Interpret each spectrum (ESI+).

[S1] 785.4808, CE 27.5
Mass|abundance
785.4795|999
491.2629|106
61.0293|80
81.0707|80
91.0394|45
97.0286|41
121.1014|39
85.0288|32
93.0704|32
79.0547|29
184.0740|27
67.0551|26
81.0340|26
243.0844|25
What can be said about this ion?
Small ions: 121.1014 C9H13+, 97.0286 C5H5O2+, 93.0704 C7H9+, 91.0394 C3H7O3+, 85.0288 C4H5O2+, 81.0340 C5H5O+, 79.0547 C6H7+. No formula scored well. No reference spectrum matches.

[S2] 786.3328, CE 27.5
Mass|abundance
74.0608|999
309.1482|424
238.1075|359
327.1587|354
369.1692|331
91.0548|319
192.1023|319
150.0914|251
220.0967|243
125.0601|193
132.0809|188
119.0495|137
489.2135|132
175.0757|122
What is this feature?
Small ions: 150.0914 C9H12NO+, 132.0809 C9H10N+, 125.0601 C7H9O2+. No formula scored well. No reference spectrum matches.

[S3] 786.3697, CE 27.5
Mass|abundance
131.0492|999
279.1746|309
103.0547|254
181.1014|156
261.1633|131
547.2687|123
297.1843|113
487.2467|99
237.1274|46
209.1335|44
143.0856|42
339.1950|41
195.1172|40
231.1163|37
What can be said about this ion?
Ion formula probably C41H56NO14+. (p = 0.69).
Ranked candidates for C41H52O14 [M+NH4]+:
CC(=O)OC1CC2C(OC(C)=O)C3C(COC(=O)C=Cc4ccccc4)C(OC(C)=O)CC(OC(C)=O)C3(C)C(OC(C)=O)C(OC(C)=O)C(=C1C)C2(C)C, p=0.14
none of these, p=0.86
Assigned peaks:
103.0547 = C8H7+
131.0492 = C9H7O+
143.0856 = C11H11+
181.1014 = C14H13+
195.1172 = C15H15+
209.1335 = C16H17+
237.1274 = C17H17O+
261.1633 = C20H21+
279.1746 = C20H23O+
297.1843 = C20H25O2+
339.1950 = C22H27O3+
547.2687 = C33H39O7+

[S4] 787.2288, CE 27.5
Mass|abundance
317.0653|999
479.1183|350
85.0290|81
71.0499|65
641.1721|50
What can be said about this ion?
[M+H]+ of C34H42O21; a weak lead is COc1cc(-c2oc3cc(OC4OC(COC5OC(C)C(O)C(O)C5O)C(O)C(O)C4O)cc(O)c3c(=O)c2OC2OC(CO)C(O)C(O)C2O)ccc1O or something close to it. Class: Flavonoids. (p = 0.53).
Ranked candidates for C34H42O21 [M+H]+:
COc1cc(-c2oc3cc(OC4OC(CO)C(O)C(O)C4O)cc(O)c3c(=O)c2OC2OC(COC3OC(C)C(O)C(O)C3O)C(O)C(O)C2O)ccc1O, p=0.12
COc1cc(-c2oc3cc(OC4OC(CO)C(O)C(O)C4O)cc(O)c3c(=O)c2OC2OC(CO)C(O)C(O)C2OC2OC(C)C(O)C(O)C2O)ccc1O, p=0.06
COc1cc(-c2oc3cc(OC4OC(COC5OC(C)C(O)C(O)C5O)C(O)C(O)C4O)cc(O)c3c(=O)c2OC2OC(CO)C(O)C(O)C2O)ccc1O, p=0.05
COc1ccc(-c2oc3cc(OC4OC(CO)C(O)C(O)C4O)cc(O)c3c(=O)c2OC2OC(COC3OC(C)C(O)C(O)C3O)C(O)C(O)C2O)cc1O, p=0.05
none of these, p=0.72
Assigned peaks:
71.0499 = C4H7O+
85.0290 = C4H5O2+
317.0653 = C16H13O7+
479.1183 = C22H23O12+
641.1721 = C28H33O17+ (loss of C6H10O4)

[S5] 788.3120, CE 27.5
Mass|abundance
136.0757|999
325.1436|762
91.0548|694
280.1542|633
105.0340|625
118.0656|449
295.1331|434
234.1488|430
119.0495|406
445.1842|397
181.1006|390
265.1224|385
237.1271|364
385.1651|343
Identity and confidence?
Small ions: 136.0757 C8H10NO+, 118.0656 C8H8N+, 91.0548 C7H7+. No formula scored well. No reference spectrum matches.

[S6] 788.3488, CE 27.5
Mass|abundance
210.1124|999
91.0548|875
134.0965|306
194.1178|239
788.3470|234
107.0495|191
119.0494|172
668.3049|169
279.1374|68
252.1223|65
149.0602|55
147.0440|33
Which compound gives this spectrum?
Small ions: 134.0965 C9H12N+, 107.0495 C7H7O+, 91.0548 C7H7+. No formula scored well. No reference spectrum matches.

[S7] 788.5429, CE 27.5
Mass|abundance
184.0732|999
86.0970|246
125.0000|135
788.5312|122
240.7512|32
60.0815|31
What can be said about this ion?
Likely the lipid PS 36:2 (C42H78NO10P, [M+H]+). (p = 0.83).
Assigned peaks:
86.0970 = C5H12N+
125.0000 = C2H6O4P+
184.0732 = C5H15NO4P+

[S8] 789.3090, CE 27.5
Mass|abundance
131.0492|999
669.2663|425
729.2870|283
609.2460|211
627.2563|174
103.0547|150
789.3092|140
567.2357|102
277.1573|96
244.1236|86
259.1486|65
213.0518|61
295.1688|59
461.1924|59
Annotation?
Ion formula probably C41H50NaO14+. (p = 0.60).
Ranked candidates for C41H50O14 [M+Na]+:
TXSP-5A7, CC(=O)OCC1=CC(OC(C)=O)C2CC(OC(C)=O)C(C)=C(C(OC(C)=O)C(OC(C)=O)=C(C)C(OC(C)=O)CC1OC(=O)C=Cc1ccccc1)C2(C)C, p=0.30
none of these, p=0.70
Assigned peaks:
103.0547 = C8H7+
131.0492 = C9H7O+
213.0518 = C11H10NaO3+
259.1486 = C20H19+
277.1573 = C18H22NaO+
295.1688 = C20H23O2+
567.2357 = C33H36NaO7+
609.2460 = C35H38NaO8+ (loss of C6H12O6)
627.2563 = C35H40NaO9+ (loss of C6H10O5)
669.2663 = C37H42NaO10+ (loss of C4H8O4)
729.2870 = C39H46NaO12+ (loss of C2H4O2)
789.3092 = precursor

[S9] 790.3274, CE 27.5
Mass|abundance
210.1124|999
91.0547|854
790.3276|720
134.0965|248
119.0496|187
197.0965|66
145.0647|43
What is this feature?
Small ions: 134.0965 C9H12N+, 91.0547 C7H7+. No formula scored well. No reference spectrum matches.

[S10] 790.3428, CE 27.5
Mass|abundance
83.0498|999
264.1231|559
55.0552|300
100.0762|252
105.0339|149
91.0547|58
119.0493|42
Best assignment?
[M+H]+ of C43H51NO13; best candidate, uncertain: 10-Deacetyltaxol B, CC=C(C)C(=O)NC(c1ccccc1)C(O)C(=O)OC1CC2(O)C(OC(=O)c3ccccc3)C3C4(OC(C)=O)COC4CC(O)C3(C)C(=O)C(O)C(=C1C)C2(C)C. Class: Prenol lipids. (p = 0.64).
Ranked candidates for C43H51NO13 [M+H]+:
10-Deacetyltaxol B, CC=C(C)C(=O)NC(c1ccccc1)C(O)C(=O)OC1CC2(O)C(OC(=O)c3ccccc3)C3C4(OC(C)=O)COC4CC(O)C3(C)C(=O)C(O)C(=C1C)C2(C)C, p=0.64
CC=C(C)C(=O)NC(c1ccccc1)C(O)C(=O)OC1CC2(O)C(OC(=O)c3ccccc3)C(C3(OC(C)=O)COC3CCO)C(C)=C(O)C(=O)C(=C1C)C2(C)C, p=0.07
CCC=CC(=O)NC(c1ccccc1)C(O)C(=O)OC1CC2(O)C(OC(=O)c3ccccc3)C3C4(OC(C)=O)COC4CC(O)C3(C)C(=O)C(O)C(=C1C)C2(C)C, p=0.03
none of these, p=0.26
Assigned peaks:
55.0552 = C4H7+
83.0498 = C5H7O+
91.0547 = C7H7+
100.0762 = C5H10NO+
105.0339 = C7H5O+
119.0493 = C8H7O+
264.1231 = C14H18NO4+

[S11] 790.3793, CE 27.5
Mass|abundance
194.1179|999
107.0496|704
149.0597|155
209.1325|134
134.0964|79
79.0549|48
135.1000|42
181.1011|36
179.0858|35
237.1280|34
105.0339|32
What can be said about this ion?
Small ions: 134.0964 C9H12N+, 107.0496 C7H7O+. No formula scored well. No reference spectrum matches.

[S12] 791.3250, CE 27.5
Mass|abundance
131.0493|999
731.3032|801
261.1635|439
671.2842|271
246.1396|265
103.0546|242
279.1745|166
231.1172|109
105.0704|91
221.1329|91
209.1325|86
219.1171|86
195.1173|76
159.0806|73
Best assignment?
Ion formula probably C41H52NaO14+. (p = 0.58).
Ranked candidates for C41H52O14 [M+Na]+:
CC(=O)OC1CC2C(OC(C)=O)C3C(COC(=O)C=Cc4ccccc4)C(OC(C)=O)CC(OC(C)=O)C3(C)C(OC(C)=O)C(OC(C)=O)C(=C1C)C2(C)C, p=0.10
CC(=O)OCC1CC(OC(C)=O)C2CC(OC(C)=O)C(C)=C(C(OC(C)=O)C(OC(C)=O)=C(C)C(OC(C)=O)CC1OC(=O)C=Cc1ccccc1)C2(C)C (in silico), p=0.05
CC(=O)OCC1=CC(OC(C)=O)C2CC(OC(C)=O)C(C)C(C(OC(C)=O)C(OC(C)=O)=C(C)C(OC(C)=O)CC1OC(=O)C=Cc1ccccc1)C2(C)C (in silico), p=0.04
none of these, p=0.81
Assigned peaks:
103.0546 = C8H7+
105.0704 = C8H9+
131.0493 = C9H7O+
159.0806 = C11H11O+
195.1173 = C15H15+
209.1325 = C16H17+
219.1171 = C17H15+
221.1329 = C17H17+
231.1172 = C18H15+
246.1396 = C19H18+•
261.1635 = C20H21+
279.1745 = C20H23O+
731.3032 = C39H48NaO12+ (loss of C2H4O2)

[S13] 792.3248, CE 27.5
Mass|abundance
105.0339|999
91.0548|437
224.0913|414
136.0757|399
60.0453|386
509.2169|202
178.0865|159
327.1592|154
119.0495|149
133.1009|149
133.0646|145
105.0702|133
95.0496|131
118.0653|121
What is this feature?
Small ions: 136.0757 C8H10NO+, 133.1009 C10H13+, 133.0646 C9H9O+, 118.0653 C8H8N+, 105.0702 C8H9+, 95.0496 C6H7O+. No formula scored well. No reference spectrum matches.

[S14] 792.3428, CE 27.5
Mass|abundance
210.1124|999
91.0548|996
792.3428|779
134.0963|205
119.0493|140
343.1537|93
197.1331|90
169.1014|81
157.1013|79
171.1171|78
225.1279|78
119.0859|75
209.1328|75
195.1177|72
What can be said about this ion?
C39H54NO16+; most likely C39H53NO16 as [M+H]+. No structure assigned. (p = 0.85).
Assigned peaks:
91.0548 = C7H7+
119.0493 = C8H7O+
119.0859 = C9H11+
134.0963 = C9H12N+
157.1013 = C12H13+
169.1014 = C13H13+
171.1171 = C13H15+
195.1177 = C15H15+
197.1331 = C15H17+
209.1328 = C16H17+
210.1124 = C11H16NO3+
225.1279 = C16H17O+
343.1537 = C20H23O5+
792.3428 = precursor

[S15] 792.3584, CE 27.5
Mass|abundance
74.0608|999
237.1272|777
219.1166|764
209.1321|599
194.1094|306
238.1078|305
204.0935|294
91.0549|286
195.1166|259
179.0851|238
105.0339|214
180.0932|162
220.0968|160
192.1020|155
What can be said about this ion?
No formula scored well. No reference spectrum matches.

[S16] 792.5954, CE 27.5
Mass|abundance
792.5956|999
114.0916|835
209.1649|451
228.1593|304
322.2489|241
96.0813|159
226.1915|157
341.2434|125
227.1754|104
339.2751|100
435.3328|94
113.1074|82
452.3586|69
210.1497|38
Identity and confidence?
Small ions: 114.0916 C6H12NO+, 113.1074 C6H13N2+, 96.0813 C6H10N+. No formula scored well. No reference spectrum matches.

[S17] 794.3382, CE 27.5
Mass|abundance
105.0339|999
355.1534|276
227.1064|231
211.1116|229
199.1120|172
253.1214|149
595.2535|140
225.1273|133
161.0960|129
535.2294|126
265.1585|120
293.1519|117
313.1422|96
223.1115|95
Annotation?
C42H52NO14+; most likely C42H48O14 as [M+NH4]+. No structure assigned. (p = 0.81).
Assigned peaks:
105.0339 = C7H5O+
161.0960 = C11H13O+
199.1120 = C14H15O+
211.1116 = C15H15O+
223.1115 = C16H15O+
225.1273 = C16H17O+
227.1064 = C15H15O2+
265.1585 = C19H21O+
355.1534 = C21H23O5+
595.2535 = C33H39O10+ (loss of C9H13NO4)

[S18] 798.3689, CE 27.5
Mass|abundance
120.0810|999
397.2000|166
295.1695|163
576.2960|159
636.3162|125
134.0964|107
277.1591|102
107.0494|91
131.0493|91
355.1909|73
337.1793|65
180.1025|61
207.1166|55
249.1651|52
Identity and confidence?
Precursor loses C6H10O5 to 636.3162. Small ions: 134.0964 C9H12N+, 120.0810 C8H10N+, 107.0494 C7H7O+. No formula scored well. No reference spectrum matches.

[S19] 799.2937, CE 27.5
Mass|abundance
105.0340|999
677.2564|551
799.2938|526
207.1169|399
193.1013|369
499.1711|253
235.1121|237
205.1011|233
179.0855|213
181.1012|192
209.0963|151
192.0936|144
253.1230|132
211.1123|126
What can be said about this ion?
Ion formula probably C42H48NaO14+. (p = 0.57).
Ranked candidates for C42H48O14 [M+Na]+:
Trigoxyphin E, C=C(C)C1(OC(C)=O)C2OC3(c4ccccc4)OC1C1C(OC(C)=O)C(C)(OC(=O)c4ccccc4)C(OC(C)=O)C4(O)C(OC(C)=O)C(C)CC4C1(O3)C2C, p=0.10
C=C(C)C12OC3(c4ccccc4)OC1C1C(OC(C)=O)C(C)(OC(=O)c4ccccc4)C(OC(C)=O)C4(O)C(OC(C)=O)C(C)CC4C1(O3)C(C)C2OC(C)=O, p=0.03
C=C(C)C12OC3(C)OC1C1C(OC(C)=O)C(C)(OC(=O)c4ccccc4)C(OC(C)=O)C4(O)C(OC(C)=O)C(C)CC4C1(O3)C(C)C2OC(=O)c1ccccc1, p=0.03
none of these, p=0.84
Assigned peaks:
105.0340 = C7H5O+
179.0855 = C14H11+
181.1012 = C14H13+
192.0936 = C15H12+•
193.1013 = C15H13+
205.1011 = C16H13+
207.1169 = C16H15+
209.0963 = C15H13O+
211.1123 = C15H15O+
235.1121 = C17H15O+
253.1230 = C17H17O2+
677.2564 = C35H42NaO12+ (loss of C7H6O2)
799.2938 = precursor

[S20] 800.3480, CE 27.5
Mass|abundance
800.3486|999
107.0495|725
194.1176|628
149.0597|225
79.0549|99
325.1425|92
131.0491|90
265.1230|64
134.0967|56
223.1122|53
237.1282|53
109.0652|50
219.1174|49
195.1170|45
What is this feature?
Small ions: 134.0967 C9H12N+, 109.0652 C7H9O+, 107.0495 C7H7O+. No formula scored well. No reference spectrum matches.

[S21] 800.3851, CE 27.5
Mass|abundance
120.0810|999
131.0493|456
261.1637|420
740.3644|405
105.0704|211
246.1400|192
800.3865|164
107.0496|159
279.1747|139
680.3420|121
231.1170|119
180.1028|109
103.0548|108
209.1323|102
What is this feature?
Precursor loses C2H4O2 to 740.3644. Small ions: 120.0810 C8H10N+, 107.0496 C7H7O+, 105.0704 C8H9+. No formula scored well. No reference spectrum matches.

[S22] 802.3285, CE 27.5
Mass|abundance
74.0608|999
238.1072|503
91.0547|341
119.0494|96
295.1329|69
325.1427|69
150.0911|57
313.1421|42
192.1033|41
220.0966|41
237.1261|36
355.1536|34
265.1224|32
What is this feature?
Small ions: 150.0911 C9H12NO+, 91.0547 C7H7+. No formula scored well. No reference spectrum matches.

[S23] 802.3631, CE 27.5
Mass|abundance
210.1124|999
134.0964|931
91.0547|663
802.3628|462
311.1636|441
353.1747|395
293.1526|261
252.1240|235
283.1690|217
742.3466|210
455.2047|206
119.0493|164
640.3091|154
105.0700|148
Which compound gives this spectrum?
C41H56NO15+; most likely C41H55NO15 as [M+H]+. No structure assigned. (p = 0.85).
Assigned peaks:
91.0547 = C7H7+
105.0700 = C8H9+
119.0493 = C8H7O+
134.0964 = C9H12N+
210.1124 = C11H16NO3+
252.1240 = C13H18NO4+
283.1690 = C19H23O2+
311.1636 = C20H23O3+
353.1747 = C22H25O4+
640.3091 = C32H48O13+•
802.3628 = precursor

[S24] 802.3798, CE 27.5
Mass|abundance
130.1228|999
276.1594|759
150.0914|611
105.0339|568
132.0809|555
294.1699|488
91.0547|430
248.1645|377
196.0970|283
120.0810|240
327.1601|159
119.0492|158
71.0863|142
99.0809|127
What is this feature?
Ion formula probably C45H56NO12+. (p = 0.58).
Assigned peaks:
71.0863 = C5H11+
91.0547 = C7H7+
99.0809 = C6H11O+
105.0339 = C7H5O+
119.0492 = C8H7O+
120.0810 = C8H10N+
130.1228 = C7H16NO+
132.0809 = C9H10N+
150.0914 = C9H12NO+
196.0970 = C10H14NO3+
248.1645 = C15H22NO2+
276.1594 = C16H22NO3+
294.1699 = C16H24NO4+
327.1601 = C20H23O4+

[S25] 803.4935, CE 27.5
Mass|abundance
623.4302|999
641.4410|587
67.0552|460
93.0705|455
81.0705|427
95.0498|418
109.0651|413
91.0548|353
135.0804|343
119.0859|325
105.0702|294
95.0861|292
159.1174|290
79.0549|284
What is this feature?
Precursor loses C6H10O5 to 641.4410, C6H12O6 to 623.4302. Small ions: 159.1174 C12H15+, 135.0804 C9H11O+, 119.0859 C9H11+, 109.0651 C7H9O+, 105.0702 C8H9+, 91.0548 C7H7+. No formula scored well. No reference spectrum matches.

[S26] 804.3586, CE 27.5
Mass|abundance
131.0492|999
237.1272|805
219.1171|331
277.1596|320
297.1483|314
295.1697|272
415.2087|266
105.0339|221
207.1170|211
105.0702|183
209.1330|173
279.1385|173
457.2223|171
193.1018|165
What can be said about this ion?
Ion formula probably C44H54NO13+. (p = 0.58).
Assigned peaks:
105.0339 = C7H5O+
105.0702 = C8H9+
131.0492 = C9H7O+
193.1018 = C15H13+
207.1170 = C16H15+
209.1330 = C16H17+
219.1171 = C17H15+
237.1272 = C17H17O+
277.1596 = C20H21O+
279.1385 = C19H19O2+
295.1697 = C20H23O2+
297.1483 = C19H21O3+
457.2223 = C26H33O7+

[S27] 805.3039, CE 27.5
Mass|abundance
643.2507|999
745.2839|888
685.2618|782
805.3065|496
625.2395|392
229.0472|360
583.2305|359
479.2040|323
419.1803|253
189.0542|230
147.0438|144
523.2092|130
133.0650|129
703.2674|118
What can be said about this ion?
Ion formula probably C41H50NaO15+. (p = 0.82).
Assigned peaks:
133.0650 = C9H9O+
147.0438 = C9H7O2+
189.0542 = C11H9O3+
229.0472 = C11H10NaO4+
419.1803 = C33H23+
479.2040 = C26H32NaO7+
523.2092 = C31H32NaO6+
583.2305 = C33H36NaO8+
625.2395 = C35H38NaO9+ (loss of C6H12O6)
643.2507 = C35H40NaO10+ (loss of C6H10O5)
685.2618 = C37H42NaO11+ (loss of C4H8O4)
745.2839 = C39H46NaO13+ (loss of C2H4O2)
805.3065 = precursor

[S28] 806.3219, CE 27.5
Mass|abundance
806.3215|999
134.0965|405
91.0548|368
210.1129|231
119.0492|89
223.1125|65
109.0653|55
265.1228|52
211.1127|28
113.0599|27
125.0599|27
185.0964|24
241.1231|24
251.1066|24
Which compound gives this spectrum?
Small ions: 134.0965 C9H12N+, 125.0599 C7H9O2+, 113.0599 C6H9O2+, 109.0653 C7H9O+. No formula scored well. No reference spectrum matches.

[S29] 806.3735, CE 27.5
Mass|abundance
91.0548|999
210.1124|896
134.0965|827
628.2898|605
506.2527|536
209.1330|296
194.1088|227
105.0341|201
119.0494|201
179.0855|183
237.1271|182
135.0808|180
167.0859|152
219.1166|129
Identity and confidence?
Small ions: 167.0859 C13H11+, 135.0808 C9H11O+, 134.0965 C9H12N+, 91.0548 C7H7+. No formula scored well. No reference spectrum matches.

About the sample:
Study organism: Taxus wallichiana var. chinensis
Instrument: Q Exactive
Project: Reference metabolome of Taxus wallichiana var. chinensis, several tissues, redundant spectra removed
